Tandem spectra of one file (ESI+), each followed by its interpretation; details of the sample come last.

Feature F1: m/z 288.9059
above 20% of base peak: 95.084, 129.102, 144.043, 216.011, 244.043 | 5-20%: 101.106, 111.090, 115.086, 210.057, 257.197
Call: No annotation. It comes off at 6.9 min.

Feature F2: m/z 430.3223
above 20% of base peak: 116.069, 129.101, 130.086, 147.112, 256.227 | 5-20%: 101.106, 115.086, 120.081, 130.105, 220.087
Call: Fragments with one fitting formula: 116.069 C5H10NO2+, 115.086 C5H11N2O+, 101.106 C5H13N2+. Formula candidates: C22H44N3O5+ 0.08. It comes off at 6.9 min.

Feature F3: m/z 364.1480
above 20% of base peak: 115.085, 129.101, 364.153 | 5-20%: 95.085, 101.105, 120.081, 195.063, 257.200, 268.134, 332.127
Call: Fragments with one fitting formula: 115.085 C5H11N2O+, 101.105 C5H13N2+. It comes off at 7.0 min.

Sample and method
Species: Photorhabdus or Xenorhabdus
MS platform: impact
Preparation in this study: Bacterial cultures grown in two media, extracted with methanol, analysed by LC-MS/MS on a Bruker impact qTOF.
Method: Bruker impact qTOF LC-MS/MS
Material: bacterial culture extract
Extract: methanol
Study: PhotoXeno Thai screen
Keywords: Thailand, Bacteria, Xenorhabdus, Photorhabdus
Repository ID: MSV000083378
